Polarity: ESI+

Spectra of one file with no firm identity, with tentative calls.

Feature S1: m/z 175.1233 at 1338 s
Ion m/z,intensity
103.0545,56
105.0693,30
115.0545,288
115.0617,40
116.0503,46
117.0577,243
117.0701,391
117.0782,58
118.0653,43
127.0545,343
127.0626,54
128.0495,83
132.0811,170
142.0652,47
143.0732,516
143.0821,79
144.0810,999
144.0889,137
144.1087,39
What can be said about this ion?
Tentative composition C11H15N2+. This spectrum alone may not be enough to confirm it. (p = 0.68).
Candidates for C11H14N2 [M+H]+, with the chance of each: N-Methyltryptamine, CNCCc1c[nH]c2ccccc12, p=52% | other, p=48%
Fragment ions: m/z 144.0810 C10H10N+ loss of CH5N | m/z 143.0732 C10H9N+• | m/z 132.0811 C9H10N+ loss of C2H5N | m/z 118.0653 C8H8N+ loss of C3H7N | m/z 117.0701 C9H9+ loss of C2H6N2 | m/z 117.0577 C8H7N+• | m/z 116.0503 C8H6N+ loss of C3H9N | m/z 115.0545 C9H7+ loss of C2H8N2 | m/z 103.0545 C8H7+ loss of C3H8N2

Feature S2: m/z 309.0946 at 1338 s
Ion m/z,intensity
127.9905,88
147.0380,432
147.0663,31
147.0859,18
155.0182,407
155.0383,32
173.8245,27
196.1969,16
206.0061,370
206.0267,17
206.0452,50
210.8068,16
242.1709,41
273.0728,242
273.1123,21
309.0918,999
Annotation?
Precursor loses 2 H2O to 273.0728. Low-mass fragments fit 147.0663 C7H7N4+. No formula scored well. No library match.

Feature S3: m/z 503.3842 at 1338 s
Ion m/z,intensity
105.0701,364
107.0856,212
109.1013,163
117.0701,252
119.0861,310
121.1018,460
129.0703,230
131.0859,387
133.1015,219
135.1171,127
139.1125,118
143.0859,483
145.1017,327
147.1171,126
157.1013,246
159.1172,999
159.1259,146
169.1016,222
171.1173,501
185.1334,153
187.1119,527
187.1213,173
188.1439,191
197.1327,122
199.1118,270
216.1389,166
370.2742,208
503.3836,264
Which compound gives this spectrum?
Tentative composition C30H51N2O4+. (p = 0.80).
Fragment ions: m/z 503.3836 C30H51N2O4+ (precursor) | m/z 370.2742 C24H36NO2+ | m/z 216.1389 C14H18NO+ | m/z 199.1118 C14H15O+ | m/z 197.1327 C15H17+ | m/z 188.1439 C13H18N+ | m/z 187.1119 C13H15O+ | m/z 185.1334 C14H17+ | m/z 171.1173 C13H15+ | m/z 169.1016 C13H13+ | m/z 159.1172 C12H15+ | m/z 157.1013 C12H13+ | m/z 147.1171 C11H15+ | m/z 145.1017 C11H13+ | m/z 143.0859 C11H11+ | m/z 139.1125 C9H15O+ | m/z 135.1171 C10H15+ | m/z 133.1015 C10H13+ | m/z 131.0859 C10H11+ | m/z 129.0703 C10H9+ | m/z 121.1018 C9H13+ | m/z 119.0861 C9H11+ | m/z 117.0701 C9H9+ | m/z 109.1013 C8H13+ | m/z 107.0856 C8H11+ | m/z 105.0701 C8H9+

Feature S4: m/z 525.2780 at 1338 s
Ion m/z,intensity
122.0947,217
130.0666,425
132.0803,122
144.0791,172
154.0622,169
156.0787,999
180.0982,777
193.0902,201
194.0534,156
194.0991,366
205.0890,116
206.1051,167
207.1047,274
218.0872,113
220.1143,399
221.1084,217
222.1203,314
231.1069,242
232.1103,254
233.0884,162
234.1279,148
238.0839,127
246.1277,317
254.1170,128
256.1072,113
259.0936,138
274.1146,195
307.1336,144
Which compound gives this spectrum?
Low-mass fragments fit 132.0803 C9H10N+. No formula scored well. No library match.

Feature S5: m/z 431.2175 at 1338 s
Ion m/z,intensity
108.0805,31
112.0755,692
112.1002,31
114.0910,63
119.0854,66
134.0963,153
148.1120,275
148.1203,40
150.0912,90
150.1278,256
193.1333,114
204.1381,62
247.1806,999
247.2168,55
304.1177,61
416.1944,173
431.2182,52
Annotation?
[M+H]+ of C23H30N2O6; best candidate, uncertain: Cinegalline, COc1c(O)cc(C(=O)OC2CCN3CC4CC(CN5C(=O)CCCC45)C3C2)cc1O. (p = 0.67).
Candidates for C23H30N2O6 [M+H]+, with the chance of each: Cinegalline, COc1c(O)cc(C(=O)OC2CCN3CC4CC(CN5C(=O)CCCC45)C3C2)cc1O, p=67% | COc1cc(C(=O)OC2CCN3CC4CC(CN5C(=O)CCCC45)C3C2)cc(O)c1O (in silico), p=3% | other, p=30%
Fragment ions: m/z 431.2182 C23H31N2O6+ (precursor) | m/z 416.1944 C22H28N2O6+• | m/z 304.1177 C16H18NO5+ | m/z 247.2168 C16H27N2+ | m/z 247.1806 C15H23N2O+ | m/z 204.1381 C13H18NO+ | m/z 193.1333 C11H17N2O+ | m/z 150.1278 C10H16N+ | m/z 150.0912 C9H12NO+ | m/z 148.1120 C10H14N+ | m/z 134.0963 C9H12N+ | m/z 119.0854 C9H11+ | m/z 114.0910 C6H12NO+ | m/z 112.0755 C6H10NO+

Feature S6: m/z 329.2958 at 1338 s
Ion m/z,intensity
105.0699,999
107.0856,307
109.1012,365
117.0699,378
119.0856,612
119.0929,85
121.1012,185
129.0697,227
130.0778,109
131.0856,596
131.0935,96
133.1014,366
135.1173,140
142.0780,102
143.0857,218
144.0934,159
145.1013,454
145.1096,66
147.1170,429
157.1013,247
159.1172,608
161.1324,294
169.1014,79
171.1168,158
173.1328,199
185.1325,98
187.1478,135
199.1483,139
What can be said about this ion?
Tentative composition C22H37N2+. (p = 0.54).
Candidates for C22H36N2 [M+H]+, with the chance of each: Conimin, CNC1CCC2(C)C(=CCC3C2CCC24CNC(C)C2CCC34)C1, p=40% | other, p=60%
Fragment ions: m/z 199.1483 C15H19+ | m/z 187.1478 C14H19+ | m/z 185.1325 C14H17+ | m/z 173.1328 C13H17+ | m/z 171.1168 C13H15+ | m/z 169.1014 C13H13+ | m/z 161.1324 C12H17+ | m/z 159.1172 C12H15+ | m/z 157.1013 C12H13+ | m/z 147.1170 C11H15+ | m/z 145.1013 C11H13+ | m/z 144.0934 C11H12+• | m/z 143.0857 C11H11+ | m/z 142.0780 C11H10+• | m/z 135.1173 C10H15+ | m/z 133.1014 C10H13+ | m/z 131.0856 C10H11+ | m/z 130.0778 C10H10+• | m/z 129.0697 C10H9+ | m/z 121.1012 C9H13+ | m/z 119.0856 C9H11+ | m/z 117.0699 C9H9+ | m/z 109.1012 C8H13+ | m/z 107.0856 C8H11+ | m/z 105.0699 C8H9+

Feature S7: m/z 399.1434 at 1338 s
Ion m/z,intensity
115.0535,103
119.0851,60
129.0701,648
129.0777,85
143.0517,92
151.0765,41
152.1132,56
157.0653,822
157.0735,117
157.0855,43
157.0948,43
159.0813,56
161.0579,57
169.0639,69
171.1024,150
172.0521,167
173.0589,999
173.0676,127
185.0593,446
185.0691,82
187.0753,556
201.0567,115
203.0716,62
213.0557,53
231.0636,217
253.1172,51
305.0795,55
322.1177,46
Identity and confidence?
[M+H]+ of C22H22O7; best candidate, uncertain: Deoxypodophyllotoxin, COc1cc(C2c3cc4c(cc3CC3COC(=O)C32)OCO4)cc(OC)c1OC. (p = 0.64).
Candidates for C22H22O7 [M+H]+, with the chance of each: Deoxypodophyllotoxin, COc1cc(C2c3cc4c(cc3CC3COC(=O)C32)OCO4)cc(OC)c1OC, p=64% | other, p=36%
Fragment ions: m/z 187.0753 C12H11O2+ | m/z 185.0593 C12H9O2+ | m/z 173.0589 C11H9O2+ | m/z 172.0521 C11H8O2+• | m/z 171.1024 C9H15O3+ | m/z 169.0639 C12H9O+ | m/z 159.0813 C11H11O+ | m/z 157.0855 C8H13O3+ | m/z 157.0653 C11H9O+ | m/z 129.0701 C10H9+ | m/z 119.0851 C9H11+ | m/z 115.0535 C9H7+

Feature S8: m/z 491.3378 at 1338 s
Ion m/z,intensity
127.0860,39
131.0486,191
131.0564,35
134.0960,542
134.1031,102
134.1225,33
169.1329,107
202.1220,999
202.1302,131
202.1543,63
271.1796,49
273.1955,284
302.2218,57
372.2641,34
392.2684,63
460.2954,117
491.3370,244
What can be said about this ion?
Precursor loses CH5N to 460.2954. Low-mass fragments fit 134.0960 C9H12N+. Formula candidates: C30H43N4O2+ (score 0.13, explains 77%). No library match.

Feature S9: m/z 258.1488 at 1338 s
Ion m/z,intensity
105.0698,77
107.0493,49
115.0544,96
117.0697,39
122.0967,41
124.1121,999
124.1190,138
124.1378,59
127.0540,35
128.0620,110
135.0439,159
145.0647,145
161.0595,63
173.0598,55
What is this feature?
Likely formula C16H19NO2 ([M+H]+, ion C16H20NO2+). (p = 0.82).
Candidates for C16H19NO2 [M+H]+, with the chance of each: Elaeocarpine, Cc1cccc2c1C(=O)C1C(CCN3CCCC13)O2, p=10% | elaeocarpenine, Cc1cccc(O)c1C(=O)C1=CCCN2CCCC12, p=4% | other, p=86%
Fragment ions: m/z 173.0598 C11H9O2+ loss of C5H11N | m/z 161.0595 C10H9O2+ loss of C6H11N | m/z 145.0647 C10H9O+ | m/z 135.0439 C8H7O2+ | m/z 128.0620 C10H8+• | m/z 124.1121 C8H14N+ | m/z 122.0967 C8H12N+ | m/z 115.0544 C9H7+ | m/z 107.0493 C7H7O+ | m/z 105.0698 C8H9+
